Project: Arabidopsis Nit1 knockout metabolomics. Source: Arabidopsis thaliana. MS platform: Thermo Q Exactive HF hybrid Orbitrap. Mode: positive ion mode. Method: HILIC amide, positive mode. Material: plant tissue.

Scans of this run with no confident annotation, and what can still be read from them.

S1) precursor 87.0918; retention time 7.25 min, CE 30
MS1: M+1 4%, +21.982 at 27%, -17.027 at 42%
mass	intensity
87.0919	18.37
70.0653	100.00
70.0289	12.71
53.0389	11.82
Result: C4H11N2+; most likely C4H10N2 as [M+H]+. No structure assigned. A better scan would help confirm this.
Possible structures for C4H10N2 [M+H]+ (probability): 2-methylcyclopropane-1,1-diamine, CC1CC1(N)N 0.12; 3-iminobutan-2-amine, CC(=N)C(C)N 0.06; 1-imino-2-methylpropan-2-amine, CC(C)(N)C=N 0.05; something else 0.77
Peak assignments: m/z 87.0919 C4H11N2+ precursor; m/z 70.0653 C4H8N+ (NH3 lost)

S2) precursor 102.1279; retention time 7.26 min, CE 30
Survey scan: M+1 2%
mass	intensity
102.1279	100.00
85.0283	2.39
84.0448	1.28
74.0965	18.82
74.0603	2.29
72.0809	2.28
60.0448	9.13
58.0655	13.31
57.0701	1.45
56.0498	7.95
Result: C6H16N+; most likely C6H15N as [M+H]+. No structure assigned. Class: Organonitrogen compounds.
Possible structures for C6H15N [M+H]+ (probability): Triethylamine, CCN(CC)CC 0.42; something else 0.58
Peak assignments: m/z 102.1279 C6H16N+ precursor; m/z 74.0965 C4H12N+ (C2H4 lost); m/z 72.0809 C4H10N+ (C2H6 lost); m/z 58.0655 C3H8N+ (C3H8 lost); m/z 57.0701 C4H9+ (C2H7N lost)

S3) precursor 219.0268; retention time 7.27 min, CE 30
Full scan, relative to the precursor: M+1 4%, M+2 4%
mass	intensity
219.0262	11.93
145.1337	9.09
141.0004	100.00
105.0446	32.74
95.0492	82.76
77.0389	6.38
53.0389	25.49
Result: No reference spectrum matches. No confident formula. Fragments with one fitting formula: 95.0492 C6H7O+, 77.0389 C6H5+, 53.0389 C4H5+.

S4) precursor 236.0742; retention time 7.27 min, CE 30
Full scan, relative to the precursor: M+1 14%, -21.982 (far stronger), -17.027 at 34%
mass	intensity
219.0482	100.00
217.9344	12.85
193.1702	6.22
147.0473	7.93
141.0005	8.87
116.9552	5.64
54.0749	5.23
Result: Best ion formula, uncertain: C12H14NO2S+.
Peak assignments: m/z 219.0482 C12H11O2S+ (NH3 lost); m/z 147.0473 C6H11O2S+ (C6H3N lost); m/z 141.0005 C6H5O2S+ (C6H9N lost)

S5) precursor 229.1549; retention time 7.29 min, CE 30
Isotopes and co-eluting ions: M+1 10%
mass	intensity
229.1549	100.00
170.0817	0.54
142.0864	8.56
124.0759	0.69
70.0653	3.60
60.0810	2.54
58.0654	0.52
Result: Likely Tmap, CC(C(=O)N1CCCC1C(=O)[O-])[N+](C)(C)C (C11H21N2O3, [M]+). Class: Carboxylic acids and derivatives.
Possible structures for C11H20N2O3 [M]+ (probability): Tmap, CC(C(=O)N1CCCC1C(=O)[O-])[N+](C)(C)C 0.71; something else 0.29
Peak assignments: m/z 229.1549 C11H21N2O3+ precursor; m/z 170.0817 C8H12NO3+ (C3H9N lost); m/z 142.0864 C7H12NO2+ (C4H9NO lost); m/z 124.0759 C7H10NO+; m/z 70.0653 C4H8N+ pyrrolinium (proline/pyrrolidine immonium); m/z 60.0810 C3H10N+ protonated trimethylamine; m/z 58.0654 C3H8N+

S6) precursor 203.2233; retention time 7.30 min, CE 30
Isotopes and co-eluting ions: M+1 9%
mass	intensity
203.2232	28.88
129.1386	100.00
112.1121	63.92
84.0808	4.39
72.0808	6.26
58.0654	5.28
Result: C10H27N4+; most likely C10H26N4 as [M+H]+. No structure assigned.
Possible structures for C10H26N4 [M+H]+ (probability): Spermine, NCCCNCCCCNCCCN 0.30; something else 0.70
Peak assignments: m/z 203.2232 C10H27N4+ precursor; m/z 129.1386 C7H17N2+ (C3H10N2 lost); m/z 84.0808 C5H10N+; m/z 72.0808 C4H10N+; m/z 58.0654 C3H8N+

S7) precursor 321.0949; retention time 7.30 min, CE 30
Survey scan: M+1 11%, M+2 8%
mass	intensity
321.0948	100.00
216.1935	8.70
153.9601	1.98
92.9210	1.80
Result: Ion formula C11H22KO8+; adduct and structure open. This ion alone may not settle the call.

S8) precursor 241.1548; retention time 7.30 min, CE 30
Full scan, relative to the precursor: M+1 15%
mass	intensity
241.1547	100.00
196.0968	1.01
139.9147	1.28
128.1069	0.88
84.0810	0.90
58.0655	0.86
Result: Ion formula C12H21N2O3+; adduct and structure open. A better scan would help confirm this.
Peak assignments: m/z 241.1547 C12H21N2O3+ precursor; m/z 196.0968 C10H14NO3+ (C2H7N lost); m/z 128.1069 C7H14NO+; m/z 84.0810 C5H10N+; m/z 58.0655 C3H8N+

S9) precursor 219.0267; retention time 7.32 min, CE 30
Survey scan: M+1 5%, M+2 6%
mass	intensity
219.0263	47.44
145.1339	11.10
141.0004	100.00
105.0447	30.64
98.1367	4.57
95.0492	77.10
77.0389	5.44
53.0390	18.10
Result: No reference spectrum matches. No confident formula. Fragments with one fitting formula: 95.0492 C6H7O+, 77.0389 C6H5+, 53.0390 C4H5+.

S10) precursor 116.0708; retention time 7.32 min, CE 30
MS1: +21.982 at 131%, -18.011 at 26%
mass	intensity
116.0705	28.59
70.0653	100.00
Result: C5H10NO2+; most likely C5H9NO2 as [M+H]+. No structure assigned.
Possible structures for C5H9NO2 [M+H]+ (probability): Proline, O=C(O)C1CCCN1 0.36; Allylglycine, C=CCC(N)C(=O)O 0.03; something else 0.61
Peak assignments: m/z 116.0705 C5H10NO2+ precursor; m/z 70.0653 C4H8N+ (CH2O2 lost)

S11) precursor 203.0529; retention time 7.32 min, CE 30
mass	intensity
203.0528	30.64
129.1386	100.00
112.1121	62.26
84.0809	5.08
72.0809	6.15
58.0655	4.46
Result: Best ion formula, uncertain: C6H12NaO6+. A better scan would help confirm this. Much of the strong signal is not assigned to this ion. The spectrum may be mixed.

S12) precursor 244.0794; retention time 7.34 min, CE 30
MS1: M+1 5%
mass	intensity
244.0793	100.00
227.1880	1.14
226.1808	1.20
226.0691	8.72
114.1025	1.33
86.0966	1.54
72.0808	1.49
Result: Best ion formula, uncertain: C8H15NNaO6+.
Peak assignments: m/z 244.0793 C8H15NNaO6+ precursor; m/z 226.0691 C8H13NNaO5+ (H2O lost); m/z 86.0966 C5H12N+; m/z 72.0808 C4H10N+

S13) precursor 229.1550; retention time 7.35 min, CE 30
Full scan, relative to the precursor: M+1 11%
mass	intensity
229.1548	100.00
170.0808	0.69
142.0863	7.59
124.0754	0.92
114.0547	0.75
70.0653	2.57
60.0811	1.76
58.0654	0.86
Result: Likely Tmap, CC(C(=O)N1CCCC1C(=O)[O-])[N+](C)(C)C (C11H21N2O3, [M]+).
Possible structures for C11H20N2O3 [M]+ (probability): Tmap, CC(C(=O)N1CCCC1C(=O)[O-])[N+](C)(C)C 0.71; something else 0.29
Peak assignments: m/z 229.1548 C11H21N2O3+ precursor; m/z 170.0808 C8H12NO3+ (C3H9N lost); m/z 142.0863 C7H12NO2+ (C4H9NO lost); m/z 124.0754 C7H10NO+; m/z 114.0547 C5H8NO2+; m/z 70.0653 C4H8N+ pyrrolinium (proline/pyrrolidine immonium); m/z 60.0811 C3H10N+ protonated trimethylamine; m/z 58.0654 C3H8N+

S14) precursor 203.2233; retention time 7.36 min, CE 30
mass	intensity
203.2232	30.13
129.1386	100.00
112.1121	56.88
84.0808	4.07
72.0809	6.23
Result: C10H27N4+; most likely C10H26N4 as [M+H]+. No structure assigned. Class: Organonitrogen compounds. The spectrum may be mixed.
Possible structures for C10H26N4 [M+H]+ (probability): Spermine, NCCCNCCCCNCCCN 0.30; something else 0.70
Peak assignments: m/z 203.2232 C10H27N4+ precursor; m/z 129.1386 C7H17N2+ (C3H10N2 lost); m/z 84.0808 C5H10N+; m/z 72.0809 C4H10N+

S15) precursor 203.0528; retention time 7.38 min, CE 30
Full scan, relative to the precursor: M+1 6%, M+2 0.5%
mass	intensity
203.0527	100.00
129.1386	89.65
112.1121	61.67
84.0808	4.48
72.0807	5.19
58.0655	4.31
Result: Best ion formula, uncertain: C6H12NaO6+. A better scan would help confirm this. Much of the strong signal is not assigned to this ion.
